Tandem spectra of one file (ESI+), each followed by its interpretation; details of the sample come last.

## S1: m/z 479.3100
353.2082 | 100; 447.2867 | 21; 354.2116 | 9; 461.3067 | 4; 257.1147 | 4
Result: Ranked ion formulas (unconfirmed): C24H48O7P+, score 0.28. Retention time: 6.3 min.

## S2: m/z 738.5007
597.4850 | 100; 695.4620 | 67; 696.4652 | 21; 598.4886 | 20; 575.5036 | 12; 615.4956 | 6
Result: C39H74NNaO8P+; most likely C39H74NO8P as [M+Na]+. No structure assigned. (p = 0.88). Retention time: 6.3 min.
Peak assignments: 575.5036 C37H67O4+; 615.4956 C37H68NaO5+; 695.4620 C37H69NaO8P+ (C2H5N lost)

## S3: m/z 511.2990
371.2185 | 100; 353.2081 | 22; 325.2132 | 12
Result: Tentative composition C26H43N2O8+. Retention time: 6.1 min.

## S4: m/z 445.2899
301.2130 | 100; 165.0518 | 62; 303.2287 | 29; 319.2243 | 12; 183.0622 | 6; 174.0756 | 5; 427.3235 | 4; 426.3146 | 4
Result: Ranked ion formulas (unconfirmed): C25H42NaO5+, score 0.31. Retention time: 6.4 min.

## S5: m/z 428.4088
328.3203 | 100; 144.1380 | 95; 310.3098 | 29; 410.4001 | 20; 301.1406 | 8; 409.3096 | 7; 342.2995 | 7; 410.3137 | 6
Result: Precursor loses H2O to 410.4001. Ranked ion formulas (unconfirmed): C26H54NO3+, score 0.84. If right, neutral C26H53NO3, [M+H]+. Under C26H54NO3+: fragments: 342.2995 C20H40NO3+, 328.3203 C20H42NO2+, 310.3098 C20H40NO+, 144.1380 C8H18NO+. Retention time: 6.2 min.

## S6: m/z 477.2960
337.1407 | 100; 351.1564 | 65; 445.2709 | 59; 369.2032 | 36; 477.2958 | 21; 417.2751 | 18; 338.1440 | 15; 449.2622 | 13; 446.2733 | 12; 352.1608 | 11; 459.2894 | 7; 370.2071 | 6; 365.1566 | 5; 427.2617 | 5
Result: Precursor loses CH4O to 445.2709. Ranked ion formulas (unconfirmed): C24H46O7P+, score 0.26. Retention time: 6.4 min.

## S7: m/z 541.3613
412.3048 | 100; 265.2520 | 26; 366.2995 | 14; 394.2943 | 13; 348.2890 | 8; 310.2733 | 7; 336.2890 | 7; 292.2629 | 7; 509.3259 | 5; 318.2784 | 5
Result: Tentative composition C32H49N2O5+. (p = 0.79). Retention time: 6.5 min.
Peak assignments: 265.2520 C18H33O+; 292.2629 C19H34NO+; 310.2733 C19H36NO2+; 318.2784 C21H36NO+; 336.2890 C21H38NO2+; 348.2890 C22H38NO2+; 366.2995 C22H40NO3+; 394.2943 C23H40NO4+; 412.3048 C23H42NO5+

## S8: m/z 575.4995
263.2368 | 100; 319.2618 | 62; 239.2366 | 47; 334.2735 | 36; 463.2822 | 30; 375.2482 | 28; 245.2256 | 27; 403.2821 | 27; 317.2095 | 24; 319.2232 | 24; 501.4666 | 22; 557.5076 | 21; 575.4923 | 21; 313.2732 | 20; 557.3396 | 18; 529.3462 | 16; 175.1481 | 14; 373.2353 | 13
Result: Tentative composition C37H67O4+. (p = 0.59). Retention time: 6.2 min.
Peak assignments: 175.1481 C13H19+; 239.2366 C16H31O+; 245.2256 C18H29+; 263.2368 C18H31O+; 313.2732 C19H37O3+; 319.2618 C21H35O2+; 501.4666 C34H61O2+ (C3H6O2 lost)

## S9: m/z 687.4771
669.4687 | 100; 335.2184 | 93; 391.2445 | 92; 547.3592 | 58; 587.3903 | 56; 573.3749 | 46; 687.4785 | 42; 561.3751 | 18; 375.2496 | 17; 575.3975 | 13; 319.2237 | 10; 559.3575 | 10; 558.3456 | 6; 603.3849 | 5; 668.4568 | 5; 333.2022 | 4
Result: Precursor loses H2O to 669.4687. Ranked ion formulas (unconfirmed): C39H68NaO8+, score 0.63. If right, neutral C39H68O8, [M+Na]+. Under C39H68NaO8+: fragment formulas: 669.4687 C39H66NaO7+, 603.3849 C33H56NaO8+, 587.3903 C33H56NaO7+, 573.3749 C32H54NaO7+, 561.3751 C31H54NaO7+, 547.3592 C30H52NaO7+, 391.2445 C21H36NaO5+, 375.2496 C21H36NaO4+, 335.2184 C18H32NaO4+, 333.2022 C18H30NaO4+, 319.2237 C18H32NaO3+. Retention time: 6.5 min.

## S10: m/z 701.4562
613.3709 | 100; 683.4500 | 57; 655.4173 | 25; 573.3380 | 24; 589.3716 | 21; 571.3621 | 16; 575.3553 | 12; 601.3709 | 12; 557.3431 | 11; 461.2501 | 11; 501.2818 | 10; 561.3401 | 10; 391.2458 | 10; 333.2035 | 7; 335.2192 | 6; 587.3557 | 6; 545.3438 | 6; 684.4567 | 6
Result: Precursor loses C2H6O to 655.4173. Ranked ion formulas (unconfirmed): C39H66NaO9+, score 0.35. Retention time: 6.5 min.

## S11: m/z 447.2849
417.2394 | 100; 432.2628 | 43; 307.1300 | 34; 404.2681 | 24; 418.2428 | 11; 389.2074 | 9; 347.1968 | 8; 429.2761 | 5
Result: Tentative composition C28H40NaO3+. (p = 0.51). Retention time: 6.5 min.
Peak assignments: 307.1300 C18H20NaO3+; 347.1968 C22H28NaO2+; 389.2074 C24H30NaO3+ (C4H10 lost); 404.2681 C26H37NaO2+•; 417.2394 C26H34NaO3+ (C2H6 lost); 429.2761 C28H38NaO2+ (H2O lost); 432.2628 C27H37NaO3+•

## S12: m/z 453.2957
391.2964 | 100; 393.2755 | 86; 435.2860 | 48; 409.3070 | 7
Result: Tentative composition C27H42NaO4+. (p = 0.58). Retention time: 6.1 min.
Peak assignments: 391.2964 C26H40NaO+ (CH2O3 lost); 393.2755 C25H38NaO2+ (C2H4O2 lost); 409.3070 C26H42NaO2+ (CO2 lost); 435.2860 C27H40NaO3+ (H2O lost)

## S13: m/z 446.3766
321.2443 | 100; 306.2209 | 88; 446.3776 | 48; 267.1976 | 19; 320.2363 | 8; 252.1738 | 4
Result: Ranked ion formulas (unconfirmed): C32H48N+, score 0.75. If right, neutral C32H47N, [M+H]+. Under C32H48N+: assigned ions: 320.2363 C23H30N+, 306.2209 C22H28N+, 252.1738 C18H22N+. Retention time: 6.0 min.

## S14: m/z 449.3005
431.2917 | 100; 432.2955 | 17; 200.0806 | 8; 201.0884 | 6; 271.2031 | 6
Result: Precursor loses H2O to 431.2917. Ranked ion formulas (unconfirmed): C28H42NaO3+, score 0.35. Retention time: 5.9 min.

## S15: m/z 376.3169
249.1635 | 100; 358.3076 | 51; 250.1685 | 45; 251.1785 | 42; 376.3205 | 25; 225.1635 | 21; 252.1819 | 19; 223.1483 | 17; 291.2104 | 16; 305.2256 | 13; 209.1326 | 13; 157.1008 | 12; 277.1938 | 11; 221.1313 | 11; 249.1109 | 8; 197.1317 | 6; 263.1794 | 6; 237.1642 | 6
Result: Precursor loses H2O to 358.3076. Low-mass fragments fit 157.1008 C12H13+. Retention time: 5.9 min.

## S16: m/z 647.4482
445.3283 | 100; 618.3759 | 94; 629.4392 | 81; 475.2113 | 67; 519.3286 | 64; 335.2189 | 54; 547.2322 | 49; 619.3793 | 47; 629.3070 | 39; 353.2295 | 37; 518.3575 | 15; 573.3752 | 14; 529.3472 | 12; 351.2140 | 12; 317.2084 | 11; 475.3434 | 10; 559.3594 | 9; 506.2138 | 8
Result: Tentative composition C38H63O8+. Retention time: 6.2 min.

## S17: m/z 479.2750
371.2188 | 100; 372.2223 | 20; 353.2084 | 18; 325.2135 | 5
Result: C28H40NaO5+; most likely C28H40O5 as [M+Na]+. No structure assigned. (p = 0.80). Retention time: 6.1 min.
Peak assignments: 325.2135 C20H30NaO2+; 353.2084 C21H30NaO3+; 371.2188 C21H32NaO4+

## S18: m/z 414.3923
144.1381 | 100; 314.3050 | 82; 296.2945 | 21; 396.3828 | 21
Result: C25H52NO3+; most likely C25H51NO3 as [M+H]+. No structure assigned. (p = 0.71). Retention time: 6.0 min.
Peak assignments: 144.1381 C8H18NO+; 296.2945 C19H38NO+; 314.3050 C19H40NO2+; 396.3828 C25H50NO2+ (H2O lost)

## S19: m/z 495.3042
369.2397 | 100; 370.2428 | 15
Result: Tentative composition C29H44NaO5+. Likely class: Steroids and steroid derivatives. (p = 0.63). Retention time: 6.5 min.
Peak assignments: 369.2397 C22H34NaO3+

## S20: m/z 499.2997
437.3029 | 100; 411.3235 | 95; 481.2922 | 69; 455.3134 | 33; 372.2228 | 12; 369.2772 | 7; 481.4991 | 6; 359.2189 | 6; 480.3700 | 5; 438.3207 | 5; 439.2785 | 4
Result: Ranked ion formulas (unconfirmed): C23H48O9P+, score 0.66; C28H44NaO6+, score 0.25. If right, neutral C23H47O9P, [M+H]+. Under C23H48O9P+: fragments: 481.2922 C23H46O8P+, 455.3134 C22H48O7P+, 437.3029 C22H46O6P+, 411.3235 C21H48O5P+, 359.2189 C15H36O7P+. Retention time: 6.2 min.

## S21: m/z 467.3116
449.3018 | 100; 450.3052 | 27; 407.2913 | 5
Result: Precursor loses H2O to 449.3018. Ranked ion formulas (unconfirmed): C23H48O7P+, score 0.75. If right, neutral C23H47O7P, [M+H]+. Under C23H48O7P+: assigned ions: 449.3018 C23H46O6P+, 407.2913 C21H44O5P+. Retention time: 6.0 min.

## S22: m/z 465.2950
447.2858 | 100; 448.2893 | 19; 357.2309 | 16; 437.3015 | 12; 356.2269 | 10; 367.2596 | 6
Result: Precursor loses H2O to 447.2858, CO to 437.3015. Retention time: 6.5 min.

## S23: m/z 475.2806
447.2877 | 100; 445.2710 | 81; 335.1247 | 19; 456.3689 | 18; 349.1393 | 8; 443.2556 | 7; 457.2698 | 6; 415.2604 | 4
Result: Precursor loses CO to 447.2877, CH2O to 445.2710. Ranked ion formulas (unconfirmed): C24H44O7P+, score 0.62. If right, neutral C24H43O7P, [M+H]+. Under C24H44O7P+: fragment formulas: 457.2698 C24H42O6P+, 447.2877 C23H44O6P+, 445.2710 C23H42O6P+, 443.2556 C23H40O6P+, 415.2604 C22H40O5P+, 349.1393 C15H26O7P+, 335.1247 C14H24O7P+. Retention time: 6.4 min.

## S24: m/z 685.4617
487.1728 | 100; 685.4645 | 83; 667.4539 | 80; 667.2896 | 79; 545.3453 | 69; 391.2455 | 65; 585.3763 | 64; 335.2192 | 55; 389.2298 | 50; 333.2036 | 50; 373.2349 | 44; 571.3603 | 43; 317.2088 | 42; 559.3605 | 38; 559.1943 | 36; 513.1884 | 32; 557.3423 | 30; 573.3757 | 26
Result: Precursor loses H2O to 667.4539. Retention time: 6.6 min.

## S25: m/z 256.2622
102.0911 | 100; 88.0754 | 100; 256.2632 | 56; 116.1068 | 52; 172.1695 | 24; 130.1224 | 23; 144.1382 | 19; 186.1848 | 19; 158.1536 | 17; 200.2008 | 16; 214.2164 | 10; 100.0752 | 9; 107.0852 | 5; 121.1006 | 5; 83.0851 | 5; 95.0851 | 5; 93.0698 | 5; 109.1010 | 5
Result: Likely amylamine-C11:0, CCCCCCCCCCC(=O)NCCCCC or a close isomer (C16H33NO, [M+H]+). (p = 0.72). Retention time: 6.3 min.
Peak assignments: 83.0851 C6H11+; 88.0754 C4H10NO+; 93.0698 C7H9+; 95.0851 C7H11+; 100.0752 C5H10NO+; 102.0911 C5H12NO+; 107.0852 C8H11+; 109.1010 C8H13+; 116.1068 C6H14NO+; 121.1006 C9H13+; 130.1224 C7H16NO+; 144.1382 C8H18NO+; 158.1536 C9H20NO+ (C7H14 lost); 172.1695 C10H22NO+ (C6H12 lost); 186.1848 C11H24NO+ (C5H10 lost); 200.2008 C12H26NO+ (C4H8 lost); 214.2164 C13H28NO+ (C3H6 lost); 256.2632 C16H34NO+ precursor

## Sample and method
Sample origin: Aspergillus sp. 3G and Phellinus noxius
Instrument: LTQ Orbitrap Elite
Preparation in this study: Coculture extract analysed by LC-MS/MS on an LTQ Orbitrap Elite in positive mode.
Method: positive mode, LTQ Orbitrap Elite
Strain: 3G
Treatment: co-culture with Phellinus noxius
Project: Aspergillus 3G cocultured with Phellinus noxius
